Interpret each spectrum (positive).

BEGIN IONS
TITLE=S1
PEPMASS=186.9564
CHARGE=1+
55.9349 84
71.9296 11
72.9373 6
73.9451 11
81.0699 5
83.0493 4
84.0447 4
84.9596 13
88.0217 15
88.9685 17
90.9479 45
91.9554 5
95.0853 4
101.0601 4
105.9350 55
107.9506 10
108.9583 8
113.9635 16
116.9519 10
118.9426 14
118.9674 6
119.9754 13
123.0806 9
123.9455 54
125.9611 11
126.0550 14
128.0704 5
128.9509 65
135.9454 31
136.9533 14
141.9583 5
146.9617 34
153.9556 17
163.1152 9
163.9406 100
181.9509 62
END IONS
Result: Likely inorganic or metal-containing ion. Observed at 0.7 min.

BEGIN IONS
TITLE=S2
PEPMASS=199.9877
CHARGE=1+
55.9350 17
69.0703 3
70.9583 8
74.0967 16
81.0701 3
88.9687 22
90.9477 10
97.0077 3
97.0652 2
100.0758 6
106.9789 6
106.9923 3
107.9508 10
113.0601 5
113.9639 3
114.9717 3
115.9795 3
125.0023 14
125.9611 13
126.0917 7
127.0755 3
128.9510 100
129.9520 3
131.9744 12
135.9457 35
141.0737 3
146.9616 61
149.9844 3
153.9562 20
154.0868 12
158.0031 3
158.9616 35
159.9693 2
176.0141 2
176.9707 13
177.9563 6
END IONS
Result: Likely inorganic or metal-containing ion. Observed at 0.7 min.

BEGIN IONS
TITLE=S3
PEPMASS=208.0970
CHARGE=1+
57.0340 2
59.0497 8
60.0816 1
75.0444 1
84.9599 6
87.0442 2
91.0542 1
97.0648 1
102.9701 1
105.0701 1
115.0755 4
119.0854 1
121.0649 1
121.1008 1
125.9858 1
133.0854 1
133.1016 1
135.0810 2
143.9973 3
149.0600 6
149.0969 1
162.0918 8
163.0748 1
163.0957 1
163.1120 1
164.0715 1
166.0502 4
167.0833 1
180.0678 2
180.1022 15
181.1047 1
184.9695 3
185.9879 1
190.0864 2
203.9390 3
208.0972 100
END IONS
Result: Likely formula C11H13NO3 ([M+H]+, ion C11H14NO3+). Observed at 0.5 min.
Assigned peaks: 57.0340 = C3H5O+ loss of C8H9NO2; 59.0497 = C3H7O+ loss of C8H7NO2; 60.0816 = C3H10N+ loss of C8H4O3; 75.0444 = C3H7O2+ loss of C8H7NO; 87.0442 = C4H7O2+ loss of C7H7NO; 91.0542 = C7H7+ loss of C4H7NO3; 97.0648 = C6H9O+ loss of C5H5NO2; 105.0701 = C8H9+ loss of C3H5NO3; 115.0755 = C6H11O2+ loss of C5H3NO; 119.0854 = C9H11+ loss of C2H3NO3; 121.0649 = C8H9O+ loss of C3H5NO2; 121.1008 = C9H13+ loss of C2HNO3; 133.1016 = C10H13+ loss of CHNO3; 135.0810 = C9H11O+ loss of C2H3NO2; 149.0600 = C9H9O2+ loss of C2H5NO; 149.0969 = C10H13O+ loss of CHNO2; 162.0918 = C10H12NO+ loss of CH2O2; 163.0748 = C10H11O2+ loss of CH3NO; 164.0715 = C9H10NO2+ loss of C2H4O; 166.0502 = C8H8NO3+ loss of C3H6; 180.1022 = C10H14NO2+ loss of CO; 190.0864 = C11H12NO2+ loss of H2O; 208.0972 = C11H14NO3+ (precursor)

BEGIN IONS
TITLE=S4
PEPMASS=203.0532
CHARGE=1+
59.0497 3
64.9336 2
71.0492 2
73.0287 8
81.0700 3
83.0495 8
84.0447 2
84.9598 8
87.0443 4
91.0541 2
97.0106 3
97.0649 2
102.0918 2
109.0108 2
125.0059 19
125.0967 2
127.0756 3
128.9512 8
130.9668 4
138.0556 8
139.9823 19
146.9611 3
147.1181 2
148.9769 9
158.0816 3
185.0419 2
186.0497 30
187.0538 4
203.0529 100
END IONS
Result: Likely Diphenylsulfoxide, [O-][S+](c1ccccc1)c1ccccc1 or a close isomer (C12H10OS, [M+H]+). Observed at 0.6 min.

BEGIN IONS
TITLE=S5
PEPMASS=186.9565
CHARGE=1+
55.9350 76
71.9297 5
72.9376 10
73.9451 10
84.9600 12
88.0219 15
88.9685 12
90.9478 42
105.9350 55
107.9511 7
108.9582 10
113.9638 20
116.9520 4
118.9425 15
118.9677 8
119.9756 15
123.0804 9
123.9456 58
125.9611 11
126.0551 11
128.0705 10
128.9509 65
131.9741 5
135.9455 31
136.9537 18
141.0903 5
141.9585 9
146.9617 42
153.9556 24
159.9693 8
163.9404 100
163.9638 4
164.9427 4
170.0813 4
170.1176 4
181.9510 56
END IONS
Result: Likely inorganic or metal-containing ion. Observed at 0.6 min.

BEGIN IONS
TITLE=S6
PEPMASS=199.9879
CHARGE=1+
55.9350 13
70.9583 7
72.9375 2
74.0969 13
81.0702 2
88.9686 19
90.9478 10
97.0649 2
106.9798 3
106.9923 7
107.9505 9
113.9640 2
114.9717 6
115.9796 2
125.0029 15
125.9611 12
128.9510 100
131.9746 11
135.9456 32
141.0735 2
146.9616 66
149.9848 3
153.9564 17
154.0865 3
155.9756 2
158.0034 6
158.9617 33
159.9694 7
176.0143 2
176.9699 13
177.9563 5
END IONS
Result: Likely inorganic or metal-containing ion. Observed at 0.5 min.

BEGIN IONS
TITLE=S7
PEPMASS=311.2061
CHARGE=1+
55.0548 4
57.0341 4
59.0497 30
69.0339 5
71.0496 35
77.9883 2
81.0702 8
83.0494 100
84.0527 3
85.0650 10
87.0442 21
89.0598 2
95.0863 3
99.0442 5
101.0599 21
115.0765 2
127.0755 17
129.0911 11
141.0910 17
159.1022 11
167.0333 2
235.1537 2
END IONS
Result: Ion formula probably C14H31O7+. Observed at 0.6 min.
Possible structures for C14H30O7 [M+H]+ (probability): CC(O)COCC(CO)(COCC(C)O)COCC(C)O (15%); not listed (85%)
Assigned peaks: 55.0548 = C4H7+; 59.0497 = C3H7O+; 69.0339 = C4H5O+; 71.0496 = C4H7O+; 81.0702 = C6H9+; 83.0494 = C5H7O+; 85.0650 = C5H9O+; 87.0442 = C4H7O2+; 99.0442 = C5H7O2+; 101.0599 = C5H9O2+; 127.0755 = C7H11O2+ loss of C7H20O5; 129.0911 = C7H13O2+ loss of C7H18O5; 141.0910 = C8H13O2+ loss of C6H18O5; 159.1022 = C8H15O3+ loss of C6H16O4

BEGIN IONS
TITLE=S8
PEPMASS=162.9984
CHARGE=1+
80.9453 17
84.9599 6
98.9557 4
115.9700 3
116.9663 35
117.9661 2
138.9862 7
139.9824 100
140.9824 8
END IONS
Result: Likely inorganic or metal-containing ion. Observed at 0.6 min.

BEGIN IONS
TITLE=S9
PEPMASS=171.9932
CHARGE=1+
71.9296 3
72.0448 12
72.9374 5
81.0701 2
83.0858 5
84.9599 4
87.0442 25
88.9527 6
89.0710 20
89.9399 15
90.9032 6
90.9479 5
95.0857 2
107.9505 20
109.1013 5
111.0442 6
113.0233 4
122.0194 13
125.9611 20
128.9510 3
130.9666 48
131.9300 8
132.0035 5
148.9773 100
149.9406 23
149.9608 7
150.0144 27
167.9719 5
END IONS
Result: Likely inorganic or metal-containing ion. Observed at 0.7 min.

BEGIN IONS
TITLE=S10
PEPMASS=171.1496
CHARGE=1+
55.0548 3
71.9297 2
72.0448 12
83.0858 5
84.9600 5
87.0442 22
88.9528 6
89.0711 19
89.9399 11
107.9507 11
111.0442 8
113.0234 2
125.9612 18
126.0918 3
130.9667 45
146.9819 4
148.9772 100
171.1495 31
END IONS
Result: Ion formula probably C9H19N2O+. Much of the strong signal is not assigned to this ion. Observed at 0.6 min.

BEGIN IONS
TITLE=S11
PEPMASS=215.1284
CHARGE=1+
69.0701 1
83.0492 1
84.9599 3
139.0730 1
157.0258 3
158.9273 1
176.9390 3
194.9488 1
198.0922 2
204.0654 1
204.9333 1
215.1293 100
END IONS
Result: Ion formula probably C11H19O4+. Another ion of the same compound would help confirm this. Observed at 0.6 min.

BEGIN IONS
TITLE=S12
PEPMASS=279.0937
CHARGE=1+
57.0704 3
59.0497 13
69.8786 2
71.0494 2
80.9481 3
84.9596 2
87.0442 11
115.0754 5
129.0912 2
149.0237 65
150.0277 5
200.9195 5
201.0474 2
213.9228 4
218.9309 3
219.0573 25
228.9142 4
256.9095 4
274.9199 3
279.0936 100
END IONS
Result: Ion formula C18H16OP+; adduct and structure open. This scan alone may not settle the call. Observed at 0.6 min.

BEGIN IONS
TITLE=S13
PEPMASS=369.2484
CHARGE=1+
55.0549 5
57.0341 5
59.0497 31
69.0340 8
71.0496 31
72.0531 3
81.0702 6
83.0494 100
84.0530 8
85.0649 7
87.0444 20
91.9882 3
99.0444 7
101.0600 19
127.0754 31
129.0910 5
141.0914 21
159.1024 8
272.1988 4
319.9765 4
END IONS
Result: Ion formula probably C17H37O8+. Observed at 0.6 min.
Possible structures for C17H36O8 [M+H]+ (probability): OCCCOCC(COCCCO)(COCCCO)COCCCO (14%); pentaerythritol propoxylate (5/4 PO/OH), CC(O)COCC(COCC(C)O)(COCC(C)O)COCC(C)O (14%); not listed (72%)
Assigned peaks: 55.0549 = C4H7+; 57.0341 = C3H5O+; 59.0497 = C3H7O+; 69.0340 = C4H5O+; 71.0496 = C4H7O+; 81.0702 = C6H9+; 83.0494 = C5H7O+; 85.0649 = C5H9O+; 87.0444 = C4H7O2+; 99.0444 = C5H7O2+; 101.0600 = C5H9O2+; 127.0754 = C7H11O2+; 129.0910 = C7H13O2+; 141.0914 = C8H13O2+; 159.1024 = C8H15O3+

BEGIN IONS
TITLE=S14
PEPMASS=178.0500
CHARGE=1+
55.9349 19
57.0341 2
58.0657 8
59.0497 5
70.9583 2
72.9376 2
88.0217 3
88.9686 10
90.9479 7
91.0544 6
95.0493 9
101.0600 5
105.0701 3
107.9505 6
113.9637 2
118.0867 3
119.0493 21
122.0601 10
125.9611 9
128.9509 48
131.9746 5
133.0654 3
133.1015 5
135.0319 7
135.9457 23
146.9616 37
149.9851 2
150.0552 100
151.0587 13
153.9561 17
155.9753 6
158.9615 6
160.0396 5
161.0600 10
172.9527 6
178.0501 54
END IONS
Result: Ion formula probably C9H8NO3+. Observed at 0.6 min.

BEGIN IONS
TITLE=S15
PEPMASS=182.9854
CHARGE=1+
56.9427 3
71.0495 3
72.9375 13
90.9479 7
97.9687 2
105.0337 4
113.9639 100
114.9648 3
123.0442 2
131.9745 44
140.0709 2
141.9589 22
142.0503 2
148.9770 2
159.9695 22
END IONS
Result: Likely inorganic or metal-containing ion. Observed at 0.6 min.

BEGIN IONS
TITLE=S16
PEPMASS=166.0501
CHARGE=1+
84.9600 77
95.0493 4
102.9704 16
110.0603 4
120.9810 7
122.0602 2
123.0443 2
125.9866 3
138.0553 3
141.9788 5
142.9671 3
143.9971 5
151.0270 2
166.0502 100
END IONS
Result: Reads as calcium adduct ion (CaC2H12N3O3+). Observed at 0.6 min.

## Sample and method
Organism: Homo sapiens
MS platform: Q Exactive
Method: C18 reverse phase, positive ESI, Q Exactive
Extract: ethanol-water (9:1)
Run type: standard
Repository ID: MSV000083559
